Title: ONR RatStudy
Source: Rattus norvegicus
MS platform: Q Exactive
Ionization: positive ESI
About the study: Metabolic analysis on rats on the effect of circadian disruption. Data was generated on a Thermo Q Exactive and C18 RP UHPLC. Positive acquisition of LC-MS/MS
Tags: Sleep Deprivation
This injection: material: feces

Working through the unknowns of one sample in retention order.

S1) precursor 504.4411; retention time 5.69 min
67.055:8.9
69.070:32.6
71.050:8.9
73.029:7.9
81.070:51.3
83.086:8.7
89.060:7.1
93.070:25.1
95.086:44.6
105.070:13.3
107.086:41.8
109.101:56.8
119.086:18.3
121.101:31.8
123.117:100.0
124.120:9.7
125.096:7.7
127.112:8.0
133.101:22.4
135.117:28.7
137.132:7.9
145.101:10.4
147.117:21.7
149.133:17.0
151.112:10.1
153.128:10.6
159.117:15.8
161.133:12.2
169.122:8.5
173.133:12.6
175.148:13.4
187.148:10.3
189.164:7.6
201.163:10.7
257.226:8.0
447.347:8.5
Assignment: Ion C32H58NO3+, likely [M+NH4]+ of C32H54O3; structure open.
Peaks:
257.226 C19H29+
201.163 C15H21+
189.164 C14H21+
187.148 C14H19+
175.148 C13H19+
173.133 C13H17+
169.122 C10H17O2+
161.133 C12H17+
159.117 C12H15+
153.128 C10H17O+
151.112 C10H15O+
149.133 C11H17+
147.117 C11H15+
145.101 C11H13+
137.132 C10H17+
135.117 C10H15+
133.101 C10H13+
127.112 C8H15O+
125.096 C8H13O+
123.117 C9H15+
119.086 C9H11+
109.101 C8H13+
107.086 C8H11+
105.070 C8H9+
95.086 C7H11+
93.070 C7H9+
83.086 C6H11+
81.070 C6H9+
73.029 C3H5O2+
71.050 C4H7O+
69.070 C5H9+
67.055 C5H7+

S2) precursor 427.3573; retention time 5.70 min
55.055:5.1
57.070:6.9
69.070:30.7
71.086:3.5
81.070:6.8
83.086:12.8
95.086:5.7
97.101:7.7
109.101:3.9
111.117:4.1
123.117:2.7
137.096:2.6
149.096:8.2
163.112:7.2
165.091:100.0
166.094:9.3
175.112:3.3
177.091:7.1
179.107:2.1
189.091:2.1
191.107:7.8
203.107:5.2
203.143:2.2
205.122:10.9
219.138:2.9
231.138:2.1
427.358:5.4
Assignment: Ion C29H47O2+, likely [M+H]+ of C29H46O2; structure open.
Peaks:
427.358 precursor
205.122 C13H17O2+
203.107 C13H15O2+
191.107 C12H15O2+
177.091 C11H13O2+
165.091 C10H13O2+
163.112 C11H15O+
149.096 C10H13O+
111.117 C8H15+
97.101 C7H13+
95.086 C7H11+
83.086 C6H11+
81.070 C6H9+
69.070 C5H9+
57.070 C4H9+
55.055 C4H7+
Possible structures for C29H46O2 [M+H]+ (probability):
CC(C)=CCCC(C)=CCCC(C)CCCC1(C)CCc2c(C)c(O)c(C)c(C)c2O1 0.49
none of these 0.51

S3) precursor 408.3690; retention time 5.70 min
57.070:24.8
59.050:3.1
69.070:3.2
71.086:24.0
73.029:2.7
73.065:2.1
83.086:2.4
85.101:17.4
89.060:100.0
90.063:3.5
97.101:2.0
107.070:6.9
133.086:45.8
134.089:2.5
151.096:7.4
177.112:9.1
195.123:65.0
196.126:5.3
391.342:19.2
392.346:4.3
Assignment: [M+NH4]+ of C22H46O5; a weak lead is 2-[2-[2-(2-tetradecoxyethoxy)ethoxy]ethoxy]ethanol, CCCCCCCCCCCCCCOCCOCCOCCOCCO or something close to it. Class: Organooxygen compounds.
Peaks:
391.342 C22H47O5+
195.123 C8H19O5+
151.096 C6H15O4+
107.070 C4H11O3+
85.101 C6H13+
71.086 C5H11+
57.070 C4H9+
Possible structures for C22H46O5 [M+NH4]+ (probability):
2-[2-[2-(2-tetradecoxyethoxy)ethoxy]ethoxy]ethanol, CCCCCCCCCCCCCCOCCOCCOCCOCCO 0.69
none of these 0.31

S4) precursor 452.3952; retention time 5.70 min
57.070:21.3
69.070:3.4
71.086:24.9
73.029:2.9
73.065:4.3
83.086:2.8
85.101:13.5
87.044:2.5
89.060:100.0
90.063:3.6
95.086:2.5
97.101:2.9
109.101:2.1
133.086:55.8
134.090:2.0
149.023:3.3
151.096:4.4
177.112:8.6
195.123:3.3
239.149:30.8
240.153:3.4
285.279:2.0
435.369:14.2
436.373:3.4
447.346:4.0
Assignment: [M+NH4]+ of C24H50O6; a weak lead is CCCCCCCCCCCCCCOCCOCCOCCOCCOCCO or something close to it.
Peaks:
435.369 C24H51O6+
239.149 C10H23O6+
151.096 C6H15O4+
85.101 C6H13+
73.065 C4H9O+
71.086 C5H11+
57.070 C4H9+
Possible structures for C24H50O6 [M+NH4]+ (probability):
CCCCCCCCCCCCCCOCCOCCOCCOCCOCCO 0.55
none of these 0.45

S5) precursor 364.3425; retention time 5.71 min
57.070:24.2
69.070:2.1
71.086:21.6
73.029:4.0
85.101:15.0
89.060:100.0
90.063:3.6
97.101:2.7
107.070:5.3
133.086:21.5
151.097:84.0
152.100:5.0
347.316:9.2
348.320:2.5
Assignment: [M+NH4]+ of C20H42O4; probably 2-[2-(2-tetradecoxyethoxy)ethoxy]ethanol, CCCCCCCCCCCCCCOCCOCCOCCO or a near isomer.
Peaks:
347.316 C20H43O4+
151.097 C6H15O4+
107.070 C4H11O3+
85.101 C6H13+
73.029 C3H5O2+
71.086 C5H11+
57.070 C4H9+
Possible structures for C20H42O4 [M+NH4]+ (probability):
2-[2-(2-tetradecoxyethoxy)ethoxy]ethanol, CCCCCCCCCCCCCCOCCOCCOCCO 0.71
none of these 0.29

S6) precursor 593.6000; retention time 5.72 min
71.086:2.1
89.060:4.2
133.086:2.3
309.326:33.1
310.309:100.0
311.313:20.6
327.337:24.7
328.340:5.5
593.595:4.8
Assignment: [M+H]+ of C38H76N2O2; probably CCCCCCCCCCCCCCCCCC(=O)NCCNC(=O)CCCCCCCCCCCCCCCCC or a near isomer.
Peaks:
593.595 precursor
327.337 C20H43N2O+
310.309 C20H40NO+
309.326 C20H41N2+
Possible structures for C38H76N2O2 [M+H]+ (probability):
CCCCCCCCCCCCCCCCCC(=O)NCCNC(=O)CCCCCCCCCCCCCCCCC 0.75
none of these 0.25

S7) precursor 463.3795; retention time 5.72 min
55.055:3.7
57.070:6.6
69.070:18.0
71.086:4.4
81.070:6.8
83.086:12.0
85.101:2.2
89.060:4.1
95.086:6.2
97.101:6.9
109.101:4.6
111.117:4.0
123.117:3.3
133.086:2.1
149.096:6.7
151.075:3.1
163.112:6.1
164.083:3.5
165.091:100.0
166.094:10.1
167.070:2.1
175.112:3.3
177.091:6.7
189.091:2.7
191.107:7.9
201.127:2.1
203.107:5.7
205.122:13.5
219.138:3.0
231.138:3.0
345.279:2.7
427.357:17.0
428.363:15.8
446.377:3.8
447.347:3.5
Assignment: [M+H]+ of C29H50O4; a weak lead is Cc1c(C)c2c(c(C)c1O)CCC(C)(CCCC(C)CCCC(C)(O)CCCC(C)(C)O)O2 or something close to it. Class: Prenol lipids.
Peaks:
428.363 C29H48O2+•
427.357 C29H47O2+
205.122 C13H17O2+
203.107 C13H15O2+
191.107 C12H15O2+
177.091 C11H13O2+
165.091 C10H13O2+
163.112 C11H15O+
149.096 C10H13O+
109.101 C8H13+
97.101 C7H13+
95.086 C7H11+
83.086 C6H11+
81.070 C6H9+
71.086 C5H11+
69.070 C5H9+
57.070 C4H9+
Possible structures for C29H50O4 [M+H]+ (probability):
Cc1c(C)c2c(c(C)c1O)CCC(C)(CCCC(C)CCCC(C)(O)CCCC(C)(C)O)O2 0.15
Cc1c(C)c2c(c(C)c1O)CCC(C)(CCCC(C)CC(O)CC(C)CCCC(C)(C)O)O2 0.05
none of these 0.80

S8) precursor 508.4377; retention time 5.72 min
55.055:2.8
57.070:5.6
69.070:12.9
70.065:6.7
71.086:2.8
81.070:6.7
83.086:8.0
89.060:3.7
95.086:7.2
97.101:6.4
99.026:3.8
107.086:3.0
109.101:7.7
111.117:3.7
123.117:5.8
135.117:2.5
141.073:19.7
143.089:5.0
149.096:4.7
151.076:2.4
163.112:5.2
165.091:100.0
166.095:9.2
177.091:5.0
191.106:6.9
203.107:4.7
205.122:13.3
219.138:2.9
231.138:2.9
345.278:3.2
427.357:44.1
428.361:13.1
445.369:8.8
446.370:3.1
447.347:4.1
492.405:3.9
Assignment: Ion C31H58NO4+, likely [M+NH4]+ of C31H54O4; structure open. This scan alone may not settle the call.
Peaks:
445.369 C29H49O3+
427.357 C29H47O2+
205.122 C13H17O2+
203.107 C13H15O2+
191.106 C12H15O2+
177.091 C11H13O2+
165.091 C10H13O2+
163.112 C11H15O+
149.096 C10H13O+
123.117 C9H15+
109.101 C8H13+
97.101 C7H13+
95.086 C7H11+
83.086 C6H11+
81.070 C6H9+
69.070 C5H9+
57.070 C4H9+

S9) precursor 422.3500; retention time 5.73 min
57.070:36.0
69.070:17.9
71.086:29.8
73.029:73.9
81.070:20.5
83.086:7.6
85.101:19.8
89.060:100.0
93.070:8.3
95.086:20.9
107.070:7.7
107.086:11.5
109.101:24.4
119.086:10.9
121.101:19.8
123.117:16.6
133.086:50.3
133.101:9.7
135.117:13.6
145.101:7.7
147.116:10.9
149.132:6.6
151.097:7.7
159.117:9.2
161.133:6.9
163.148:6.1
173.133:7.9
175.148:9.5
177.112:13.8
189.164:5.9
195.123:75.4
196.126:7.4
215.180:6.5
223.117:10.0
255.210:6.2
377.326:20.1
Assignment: Ion C22H48NO6+, likely [M+NH4]+ of C22H44O6; structure open. Class: Carboxylic acids and derivatives.
Peaks:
377.326 C21H45O5+
223.117 C9H19O6+
215.180 C16H23+
195.123 C8H19O5+
189.164 C14H21+
175.148 C13H19+
173.133 C13H17+
163.148 C12H19+
161.133 C12H17+
159.117 C12H15+
151.097 C6H15O4+
149.132 C11H17+
147.116 C11H15+
145.101 C11H13+
135.117 C10H15+
133.101 C10H13+
123.117 C9H15+
119.086 C9H11+
109.101 C8H13+
107.086 C8H11+
107.070 C4H11O3+
95.086 C7H11+
93.070 C7H9+
85.101 C6H13+
83.086 C6H11+
81.070 C6H9+
73.029 C3H5O2+
71.086 C5H11+
69.070 C5H9+
57.070 C4H9+
Possible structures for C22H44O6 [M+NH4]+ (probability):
CCCCCCCCCCCCCOCCOCCOCCOCCOC=O (in silico) 0.20
none of these 0.80

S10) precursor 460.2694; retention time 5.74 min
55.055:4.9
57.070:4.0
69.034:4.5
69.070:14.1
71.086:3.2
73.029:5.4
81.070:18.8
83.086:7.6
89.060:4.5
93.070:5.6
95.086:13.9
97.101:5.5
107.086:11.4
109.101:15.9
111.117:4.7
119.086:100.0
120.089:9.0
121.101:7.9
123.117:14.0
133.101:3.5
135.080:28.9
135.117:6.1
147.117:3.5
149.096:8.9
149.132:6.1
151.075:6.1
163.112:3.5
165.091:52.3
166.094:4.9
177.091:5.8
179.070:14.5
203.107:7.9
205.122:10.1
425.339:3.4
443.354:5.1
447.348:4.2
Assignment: Best ion formula, uncertain: C27H34N5O2+. This scan alone may not settle the call.
Peaks:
205.122 C13H17O2+
203.107 C13H15O2+
179.070 C8H9N3O2+•
177.091 C11H13O2+
165.091 C10H13O2+
151.075 C9H11O2+
149.132 C11H17+
149.096 C10H13O+
135.117 C10H15+
135.080 C9H11O+
123.117 C9H15+
119.086 C9H11+
111.117 C8H15+
109.101 C8H13+
107.086 C8H11+
97.101 C7H13+
95.086 C7H11+
93.070 C7H9+
83.086 C6H11+
81.070 C6H9+
73.029 C3H5O2+
69.070 C5H9+
69.034 C4H5O+
57.070 C4H9+
55.055 C4H7+

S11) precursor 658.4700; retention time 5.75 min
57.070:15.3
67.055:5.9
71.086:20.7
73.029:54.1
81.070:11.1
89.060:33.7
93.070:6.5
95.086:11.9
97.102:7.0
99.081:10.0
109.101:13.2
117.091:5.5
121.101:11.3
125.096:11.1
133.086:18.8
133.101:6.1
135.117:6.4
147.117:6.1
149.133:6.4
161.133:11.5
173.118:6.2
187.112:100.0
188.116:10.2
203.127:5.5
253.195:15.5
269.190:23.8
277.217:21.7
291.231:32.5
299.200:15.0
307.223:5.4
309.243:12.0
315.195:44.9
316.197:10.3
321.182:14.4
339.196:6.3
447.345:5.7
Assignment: By mass alone: 161.133 C12H17+, 149.133 C11H17+, 147.117 C11H15+, 135.117 C10H15+, 133.101 C10H13+, 109.101 C8H13+, 97.102 C7H13+, 95.086 C7H11+, 93.070 C7H9+, 89.060 C4H9O2+, 81.070 C6H9+, 73.029 C3H5O2+, 71.086 C5H11+, 67.055 C5H7+, 57.070 C4H9+. Often a marker: 89.060 (polyethylene glycol unit); isomers are possible.

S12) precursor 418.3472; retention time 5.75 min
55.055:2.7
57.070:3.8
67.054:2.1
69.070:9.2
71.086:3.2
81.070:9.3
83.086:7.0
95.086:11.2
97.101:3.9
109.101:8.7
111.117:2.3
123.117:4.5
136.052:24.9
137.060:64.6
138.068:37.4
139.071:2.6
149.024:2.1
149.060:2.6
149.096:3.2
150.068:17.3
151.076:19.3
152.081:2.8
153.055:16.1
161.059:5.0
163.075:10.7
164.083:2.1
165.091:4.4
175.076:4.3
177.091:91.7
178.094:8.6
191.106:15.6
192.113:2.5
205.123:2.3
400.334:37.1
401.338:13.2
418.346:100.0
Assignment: By mass alone: 109.101 C8H13+, 95.086 C7H11+, 83.086 C6H11+, 81.070 C6H9+, 69.070 C5H9+.

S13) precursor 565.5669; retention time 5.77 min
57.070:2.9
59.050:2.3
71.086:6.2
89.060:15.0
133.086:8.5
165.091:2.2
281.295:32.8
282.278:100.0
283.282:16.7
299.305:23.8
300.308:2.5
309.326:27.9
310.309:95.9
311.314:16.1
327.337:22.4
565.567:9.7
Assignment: [M+H]+ of C36H72N2O2; probably N-[2-(hexadecanoylamino)ethyl]octadecanamide, CCCCCCCCCCCCCCCCCC(=O)NCCNC(=O)CCCCCCCCCCCCCCC or a near isomer.
Peaks:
565.567 precursor
327.337 C20H43N2O+
310.309 C20H40NO+
309.326 C20H41N2+
299.305 C18H39N2O+
282.278 C18H36NO+
281.295 C18H37N2+
71.086 C5H11+
Possible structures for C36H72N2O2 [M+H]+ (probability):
N-[2-(hexadecanoylamino)ethyl]octadecanamide, CCCCCCCCCCCCCCCCCC(=O)NCCNC(=O)CCCCCCCCCCCCCCC 0.73
none of these 0.27

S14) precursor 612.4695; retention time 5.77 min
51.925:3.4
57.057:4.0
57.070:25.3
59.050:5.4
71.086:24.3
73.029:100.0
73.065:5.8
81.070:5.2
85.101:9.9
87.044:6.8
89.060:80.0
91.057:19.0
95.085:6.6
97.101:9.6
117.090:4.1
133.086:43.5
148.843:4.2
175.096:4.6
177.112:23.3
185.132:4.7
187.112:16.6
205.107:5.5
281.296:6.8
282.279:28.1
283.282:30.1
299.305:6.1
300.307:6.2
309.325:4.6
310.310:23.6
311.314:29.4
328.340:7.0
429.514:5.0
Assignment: Composition C31H66NO10+; not identified further. This scan alone may not settle the call.
Peaks:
310.310 C20H40NO+
282.279 C18H36NO+
205.107 C9H17O5+
187.112 C13H15O+
185.132 C14H17+
177.112 C8H17O4+
175.096 C8H15O4+
133.086 C6H13O3+
117.090 C6H13O2+
97.101 C7H13+
95.085 C7H11+
89.060 C4H9O2+
87.044 C4H7O2+
85.101 C6H13+
81.070 C6H9+
73.065 C4H9O+
73.029 C3H5O2+
71.086 C5H11+
59.050 C3H7O+
57.070 C4H9+

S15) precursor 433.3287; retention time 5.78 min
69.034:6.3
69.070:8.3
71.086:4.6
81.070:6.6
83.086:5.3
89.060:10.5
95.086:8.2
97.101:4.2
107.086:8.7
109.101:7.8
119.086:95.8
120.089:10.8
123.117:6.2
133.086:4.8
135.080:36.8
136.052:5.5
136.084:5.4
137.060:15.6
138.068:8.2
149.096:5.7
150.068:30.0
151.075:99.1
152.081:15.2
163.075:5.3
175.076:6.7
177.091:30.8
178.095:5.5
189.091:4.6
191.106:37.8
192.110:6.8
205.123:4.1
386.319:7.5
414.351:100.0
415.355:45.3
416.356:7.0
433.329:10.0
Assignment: Best ion formula, uncertain: C27H45O4+. This scan alone may not settle the call.
Peaks:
433.329 precursor
205.123 C13H17O2+
191.106 C12H15O2+
189.091 C12H13O2+
177.091 C11H13O2+
175.076 C11H11O2+
163.075 C10H11O2+
151.075 C9H11O2+
150.068 C9H10O2+•
149.096 C10H13O+
137.060 C8H9O2+
135.080 C9H11O+
123.117 C9H15+
119.086 C9H11+
109.101 C8H13+
107.086 C8H11+
97.101 C7H13+
95.086 C7H11+
83.086 C6H11+
81.070 C6H9+
71.086 C5H11+
69.070 C5H9+
69.034 C4H5O+

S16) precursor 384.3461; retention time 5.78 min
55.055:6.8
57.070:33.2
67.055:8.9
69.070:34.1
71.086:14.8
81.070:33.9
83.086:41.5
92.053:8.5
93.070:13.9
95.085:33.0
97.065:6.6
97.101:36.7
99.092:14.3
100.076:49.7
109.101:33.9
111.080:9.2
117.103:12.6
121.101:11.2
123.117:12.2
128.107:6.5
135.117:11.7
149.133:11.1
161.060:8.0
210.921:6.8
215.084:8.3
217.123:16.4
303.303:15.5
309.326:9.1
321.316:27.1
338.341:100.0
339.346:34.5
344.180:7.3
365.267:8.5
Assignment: Ion C23H46NO3+, likely [M+H]+ of C23H45NO3; structure open. This scan alone may not settle the call.
Peaks:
338.341 C22H44NO+
321.316 C22H41O+
303.303 C22H39+
149.133 C11H17+
135.117 C10H15+
128.107 C7H14NO+
123.117 C9H15+
111.080 C7H11O+
109.101 C8H13+
100.076 C5H10NO+
97.101 C7H13+
97.065 C6H9O+
95.085 C7H11+
93.070 C7H9+
83.086 C6H11+
81.070 C6H9+
71.086 C5H11+
69.070 C5H9+
67.055 C5H7+
57.070 C4H9+
55.055 C4H7+
Possible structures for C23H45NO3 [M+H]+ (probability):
23-amino-23-oxotricosanoic acid, NC(=O)CCCCCCCCCCCCCCCCCCCCCC(=O)O 0.13
none of these 0.87
